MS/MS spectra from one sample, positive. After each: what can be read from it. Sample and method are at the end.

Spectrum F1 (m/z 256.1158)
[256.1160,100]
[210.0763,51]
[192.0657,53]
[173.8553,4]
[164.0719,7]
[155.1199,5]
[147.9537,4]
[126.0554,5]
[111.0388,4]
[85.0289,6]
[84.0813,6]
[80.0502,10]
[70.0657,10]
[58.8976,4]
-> The ion is C10H19NNaO5+. This ion alone may not settle the call. Retention 90 s.

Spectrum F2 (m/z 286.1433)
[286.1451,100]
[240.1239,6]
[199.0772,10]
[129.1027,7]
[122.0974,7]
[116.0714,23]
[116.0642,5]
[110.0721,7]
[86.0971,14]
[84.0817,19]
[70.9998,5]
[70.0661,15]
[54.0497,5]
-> [M+H]+ of C17H19NO3; best candidate, uncertain: Piperine, O=C(C=CC=Cc1ccc2c(c1)OCO2)N1CCCCC1. A better scan would help confirm this. Retention 105 s.
Annotated peaks: 70.0661 C4H8N+; 84.0817 C5H10N+; 86.0971 C5H12N+; 116.0714 C5H10NO2+ (C12H10O lost); 122.0974 C8H12N+ (C9H8O3 lost); 286.1451 C17H20NO3+ precursor
Structure candidates for C17H19NO3 [M+H]+, most likely first: Piperine, O=C(C=CC=Cc1ccc2c(c1)OCO2)N1CCCCC1 (0.67); none of these (0.33)

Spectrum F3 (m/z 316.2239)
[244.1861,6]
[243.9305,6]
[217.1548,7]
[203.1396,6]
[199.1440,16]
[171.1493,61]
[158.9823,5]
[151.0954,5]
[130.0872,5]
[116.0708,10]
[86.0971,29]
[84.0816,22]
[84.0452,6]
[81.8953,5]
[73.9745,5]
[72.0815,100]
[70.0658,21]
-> [M+H]+ of C15H29N3O4; a weak lead is CC(C)C(N)C(=O)NC(C(=O)NC(C(=O)O)C(C)C)C(C)C or something close to it. Likely class: Polypeptides. Retention 95 s.
Annotated peaks: 70.0658 C4H8N+; 72.0815 C4H10N+; 84.0452 C4H6NO+; 84.0816 C5H10N+; 86.0971 C5H12N+; 116.0708 C5H10NO2+; 130.0872 C6H12NO2+ (C9H18N2O2 lost); 171.1493 C9H19N2O+ (C6H11NO3 lost); 199.1440 C10H19N2O2+ (C5H11NO2 lost); 203.1396 C9H19N2O3+ (C6H11NO lost); 217.1548 C10H21N2O3+ (C5H9NO lost)
Structure candidates for C15H29N3O4 [M+H]+, most likely first: CC(C)C(N)C(=O)NC(C(=O)NC(C(=O)O)C(C)C)C(C)C (0.69); none of these (0.31)

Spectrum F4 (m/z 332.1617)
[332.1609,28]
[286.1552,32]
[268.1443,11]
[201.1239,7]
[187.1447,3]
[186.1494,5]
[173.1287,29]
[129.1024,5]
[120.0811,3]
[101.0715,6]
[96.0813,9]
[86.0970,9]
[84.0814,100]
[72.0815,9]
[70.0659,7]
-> Ranked ion formulas (unconfirmed): C17H22N3O4+ (score 0.33, explains 95%). By mass alone: 129.1024 C6H13N2O+, 101.0715 C4H9N2O+, 96.0813 C6H10N+, 86.0970 C5H12N+, 84.0814 C5H10N+, 72.0815 C4H10N+, 70.0659 C4H8N+. Possible markers: 84.0814 (lysine or pipecolate immonium). Retention 121 s.

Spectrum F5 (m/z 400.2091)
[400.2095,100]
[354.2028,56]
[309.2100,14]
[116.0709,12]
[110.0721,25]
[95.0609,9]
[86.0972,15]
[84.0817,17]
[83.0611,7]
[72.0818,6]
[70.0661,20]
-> By mass alone: 116.0709 C5H10NO2+, 95.0609 C5H7N2+, 86.0972 C5H12N+, 84.0817 C5H10N+, 83.0611 C4H7N2+. Possible markers: 86.0972 (leucine or isoleucine immonium), 84.0817 (lysine or pipecolate immonium). Retention 112 s.

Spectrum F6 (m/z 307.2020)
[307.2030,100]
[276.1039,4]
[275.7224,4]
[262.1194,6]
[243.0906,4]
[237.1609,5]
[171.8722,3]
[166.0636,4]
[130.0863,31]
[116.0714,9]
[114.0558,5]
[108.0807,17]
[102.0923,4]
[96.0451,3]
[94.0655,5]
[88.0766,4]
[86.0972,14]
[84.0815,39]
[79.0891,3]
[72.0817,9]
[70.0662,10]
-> Ranked ion formulas (unconfirmed): C17H27N2O3+ (score 0.59, explains 73%). Top candidate: [M+H]+ of C17H26N2O3. If C17H27N2O3+: main product ions: 237.1609 C13H21N2O2+, 130.0863 C6H12NO2+, 116.0714 C5H10NO2+, 114.0558 C5H8NO2+, 108.0807 C7H10N+, 102.0923 C5H12NO+, 96.0451 C5H6NO+, 94.0655 C6H8N+, 88.0766 C4H10NO+, 86.0972 C5H12N+, 84.0815 C5H10N+, 72.0817 C4H10N+, 70.0662 C4H8N+. Retention 92 s.

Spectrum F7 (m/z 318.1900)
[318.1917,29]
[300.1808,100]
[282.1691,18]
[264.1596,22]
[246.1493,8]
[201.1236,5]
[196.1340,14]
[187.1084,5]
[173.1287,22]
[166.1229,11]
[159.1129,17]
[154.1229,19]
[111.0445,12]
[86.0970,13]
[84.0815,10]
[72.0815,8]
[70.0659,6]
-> Ranked ion formulas (unconfirmed): C15H28NO6+ (score 0.84, explains 72%). Top candidate: [M+H]+ of C15H27NO6. If C15H28NO6+: fragment formulas: 300.1808 C15H26NO5+, 264.1596 C15H22NO3+, 246.1493 C15H20NO2+, 196.1340 C11H18NO2+, 166.1229 C10H16NO+, 154.1229 C9H16NO+, 111.0445 C6H7O2+, 86.0970 C5H12N+, 84.0815 C5H10N+, 72.0815 C4H10N+, 70.0659 C4H8N+. Neutral losses: H2O to 300.1808, 2 H2O to 282.1691, 3 H2O to 264.1596. Retention 121 s.

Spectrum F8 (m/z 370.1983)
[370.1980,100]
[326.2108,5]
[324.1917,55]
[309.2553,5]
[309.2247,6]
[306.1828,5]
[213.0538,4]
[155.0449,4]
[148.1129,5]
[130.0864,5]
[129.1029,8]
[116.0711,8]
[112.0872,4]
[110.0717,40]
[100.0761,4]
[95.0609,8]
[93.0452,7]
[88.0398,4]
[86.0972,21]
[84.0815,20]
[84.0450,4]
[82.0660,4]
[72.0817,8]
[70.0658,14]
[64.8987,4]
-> Likely formula C17H27N3O6 ([M+H]+, ion C17H28N3O6+). Likely class: Carboxylic acids and derivatives. Retention 117 s.
Annotated peaks: 70.0658 C4H8N+; 72.0817 C4H10N+; 82.0660 C5H8N+; 84.0450 C4H6NO+; 84.0815 C5H10N+; 86.0972 C5H12N+; 88.0398 C3H6NO2+; 93.0452 C5H5N2+; 95.0609 C5H7N2+; 100.0761 C5H10NO+; 110.0717 C5H8N3+; 112.0872 C5H10N3+; 116.0711 C5H10NO2+; 129.1029 C6H13N2O+; 130.0864 C6H12NO2+; 148.1129 C10H14N+; 155.0449 C6H7N2O3+; 306.1828 C16H24N3O3+ (CH2O2 + H2O lost); 324.1917 C16H26N3O4+ (CH2O2 lost); 370.1980 C17H28N3O6+ precursor
Structure candidates for C17H27N3O6 [M+H]+, most likely first: O=C(O)CCCCCCCCC(O)C(=O)NC(Cc1cnc[nH]1)C(=O)O (in silico) (0.09); O=C(O)CCCCCCCC(O)CC(=O)NC(Cc1cnc[nH]1)C(=O)O (in silico) (0.05); none of these (0.86)

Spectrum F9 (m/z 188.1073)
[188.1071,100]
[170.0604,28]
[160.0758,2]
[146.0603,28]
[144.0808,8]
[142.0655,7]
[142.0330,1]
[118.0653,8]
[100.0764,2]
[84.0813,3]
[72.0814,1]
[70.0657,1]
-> Best ion formula, uncertain: C12H14NO+. Retention 118 s.
Annotated peaks: 70.0657 C4H8N+ (C8H6O lost); 72.0814 C4H10N+ (C8H4O lost); 84.0813 C5H10N+ (C7H4O lost); 100.0764 C5H10NO+ (C7H4 lost); 118.0653 C8H8N+ (C4H6O lost); 142.0655 C10H8N+ (C2H6O lost); 144.0808 C10H10N+ (C2H4O lost); 146.0603 C9H8NO+ (C3H6 lost); 160.0758 C10H10NO+ (C2H4 lost); 188.1071 C12H14NO+ precursor

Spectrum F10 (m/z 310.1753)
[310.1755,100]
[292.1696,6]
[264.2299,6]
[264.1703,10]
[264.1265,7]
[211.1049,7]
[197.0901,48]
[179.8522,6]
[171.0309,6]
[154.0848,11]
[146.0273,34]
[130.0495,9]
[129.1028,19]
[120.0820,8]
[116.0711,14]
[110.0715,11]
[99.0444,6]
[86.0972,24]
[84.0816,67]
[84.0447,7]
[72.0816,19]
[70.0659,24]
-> Likely formula C13H25N3O4 ([M+Na]+, ion C13H25N3NaO4+). Retention 119 s.
Annotated peaks: 70.0659 C4H8N+; 72.0816 C4H10N+; 84.0447 C4H6NO+; 84.0816 C5H10N+; 86.0972 C5H12N+; 99.0444 C5H7O2+; 110.0715 C5H8N3+; 116.0711 C5H10NO2+ (C8H15N2NaO2 lost); 120.0820 C8H10N+ (C5H15N2NaO4 lost); 129.1028 C6H13N2O+ (C7H12NNaO3 lost); 130.0495 C5H8NO3+ (C8H17N2NaO lost); 154.0848 C6H13NNaO2+ (C7H12N2O2 lost); 197.0901 C7H14N2NaO3+ (C6H11NO lost); 211.1049 C8H16N2NaO3+ (C5H9NO lost); 310.1755 C13H25N3NaO4+ precursor

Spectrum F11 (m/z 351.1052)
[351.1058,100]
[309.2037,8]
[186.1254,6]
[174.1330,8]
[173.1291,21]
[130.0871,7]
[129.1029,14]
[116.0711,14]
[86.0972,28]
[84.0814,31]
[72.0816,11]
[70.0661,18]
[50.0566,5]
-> By mass alone: 173.1291 C8H17N2O2+, 130.0871 C6H12NO2+, 129.1029 C6H13N2O+, 116.0711 C5H10NO2+, 86.0972 C5H12N+, 84.0814 C5H10N+, 72.0816 C4H10N+, 70.0661 C4H8N+. Possible markers: 86.0972 (leucine or isoleucine immonium), 84.0814 (lysine or pipecolate immonium), 70.0661 (proline immonium). Retention 109 s.

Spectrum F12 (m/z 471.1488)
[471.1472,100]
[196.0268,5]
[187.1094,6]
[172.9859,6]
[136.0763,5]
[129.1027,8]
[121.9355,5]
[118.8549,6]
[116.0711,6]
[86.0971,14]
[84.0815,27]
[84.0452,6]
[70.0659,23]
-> Ranked ion formulas (unconfirmed): C20H24N4NaO8+ (score 0.13, explains 80%). By mass alone: 136.0763 C8H10NO+, 129.1027 C6H13N2O+, 116.0711 C5H10NO2+, 86.0971 C5H12N+, 84.0815 C5H10N+, 84.0452 C4H6NO+, 70.0659 C4H8N+. Possible markers: 136.0763 (tyrosine immonium), 86.0971 (leucine or isoleucine immonium), 84.0815 (lysine or pipecolate immonium). Retention 118 s.

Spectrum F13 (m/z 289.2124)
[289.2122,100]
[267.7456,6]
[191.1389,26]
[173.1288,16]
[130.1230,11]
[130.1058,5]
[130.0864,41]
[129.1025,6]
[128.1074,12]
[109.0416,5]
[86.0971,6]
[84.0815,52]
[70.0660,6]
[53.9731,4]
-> Likely formula C14H28N2O4 ([M+H]+, ion C14H29N2O4+). Retention 105 s.
Annotated peaks: 70.0660 C4H8N+; 84.0815 C5H10N+; 86.0971 C5H12N+; 128.1074 C7H14NO+ (C7H15NO3 lost); 129.1025 C6H13N2O+ (C8H16O3 lost); 130.0864 C6H12NO2+ (C8H17NO2 lost); 130.1230 C7H16NO+ (C7H13NO3 lost); 173.1288 C8H17N2O2+ (C6H12O2 lost); 191.1389 C8H19N2O3+ (C6H10O lost); 289.2122 C14H29N2O4+ precursor

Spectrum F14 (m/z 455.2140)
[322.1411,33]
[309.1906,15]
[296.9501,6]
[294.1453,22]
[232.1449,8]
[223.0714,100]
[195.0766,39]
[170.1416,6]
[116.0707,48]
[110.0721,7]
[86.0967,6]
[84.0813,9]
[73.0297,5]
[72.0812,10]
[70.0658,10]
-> Ranked ion formulas (unconfirmed): C20H31N4O8+ (score 0.27, explains 92%). By mass alone: 116.0707 C5H10NO2+, 86.0967 C5H12N+, 84.0813 C5H10N+, 72.0812 C4H10N+, 70.0658 C4H8N+. Retention 98 s.

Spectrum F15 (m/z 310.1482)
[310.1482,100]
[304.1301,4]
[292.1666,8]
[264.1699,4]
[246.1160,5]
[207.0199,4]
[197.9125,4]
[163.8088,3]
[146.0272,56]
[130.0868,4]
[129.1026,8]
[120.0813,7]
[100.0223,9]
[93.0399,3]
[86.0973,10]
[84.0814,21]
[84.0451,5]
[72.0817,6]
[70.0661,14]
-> Ranked ion formulas (unconfirmed): C16H24NO3S+ (score 0.50, explains 66%). By mass alone: 130.0868 C6H12NO2+, 129.1026 C6H13N2O+, 120.0813 C8H10N+, 86.0973 C5H12N+, 84.0814 C5H10N+, 84.0451 C4H6NO+, 72.0817 C4H10N+, 70.0661 C4H8N+. Possible markers: 86.0973 (leucine or isoleucine immonium), 84.0814 (lysine or pipecolate immonium), 70.0661 (proline immonium). Retention 113 s.

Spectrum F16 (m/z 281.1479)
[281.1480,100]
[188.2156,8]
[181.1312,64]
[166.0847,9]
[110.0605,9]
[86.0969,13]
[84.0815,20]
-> By mass alone: 110.0605 C6H8NO+, 86.0969 C5H12N+, 84.0815 C5H10N+. Possible markers: 86.0969 (leucine or isoleucine immonium), 84.0815 (lysine or pipecolate immonium). Retention 94 s.

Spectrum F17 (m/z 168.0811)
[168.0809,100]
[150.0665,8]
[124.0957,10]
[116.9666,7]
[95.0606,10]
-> The ion is C12H10N+. May be an in-source fragment. Retention 101 s.

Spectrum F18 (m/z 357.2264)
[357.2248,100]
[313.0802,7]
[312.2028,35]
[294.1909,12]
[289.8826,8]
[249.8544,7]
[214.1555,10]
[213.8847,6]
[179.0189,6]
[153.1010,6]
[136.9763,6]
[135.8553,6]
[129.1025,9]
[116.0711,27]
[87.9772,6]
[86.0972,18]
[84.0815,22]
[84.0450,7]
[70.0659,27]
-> By mass alone: 129.1025 C6H13N2O+, 116.0711 C5H10NO2+, 86.0972 C5H12N+, 84.0815 C5H10N+, 84.0450 C4H6NO+, 70.0659 C4H8N+. Possible markers: 86.0972 (leucine or isoleucine immonium), 84.0815 (lysine or pipecolate immonium), 84.0450 (glutamate or glutamine fragment). Retention 93 s.

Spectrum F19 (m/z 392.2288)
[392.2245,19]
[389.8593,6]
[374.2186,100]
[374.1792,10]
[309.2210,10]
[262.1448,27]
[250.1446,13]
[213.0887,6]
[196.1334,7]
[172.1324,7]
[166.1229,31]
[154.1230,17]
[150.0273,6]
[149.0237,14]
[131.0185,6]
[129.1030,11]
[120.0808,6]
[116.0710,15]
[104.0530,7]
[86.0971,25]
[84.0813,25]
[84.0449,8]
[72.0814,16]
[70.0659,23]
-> Ranked ion formulas (unconfirmed): C18H34NO8+ (score 0.71, explains 74%); C19H30N5O4+ (score 0.28, explains 86%). Top candidate: [M+H]+ of C18H33NO8. If C18H34NO8+: fragment formulas: 374.2186 C18H32NO7+, 262.1448 C15H20NO3+, 196.1334 C11H18NO2+, 166.1229 C10H16NO+, 154.1230 C9H16NO+, 149.0237 C8H5O3+, 120.0808 C8H10N+, 116.0710 C5H10NO2+, 86.0971 C5H12N+, 84.0813 C5H10N+, 84.0449 C4H6NO+, 72.0814 C4H10N+, 70.0659 C4H8N+. Neutral losses: H2O to 374.2186. Retention 116 s.

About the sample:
Species: Homo sapiens
Acquired on: Q Exactive
Run details: treatment: anti-inflammatory diet; clinical group: rheumatoid arthritis; time: visit T1; material: feces; method: C18 reverse phase, ESI positive, Q Exactive; extract: methanol-water (1:1)
Title: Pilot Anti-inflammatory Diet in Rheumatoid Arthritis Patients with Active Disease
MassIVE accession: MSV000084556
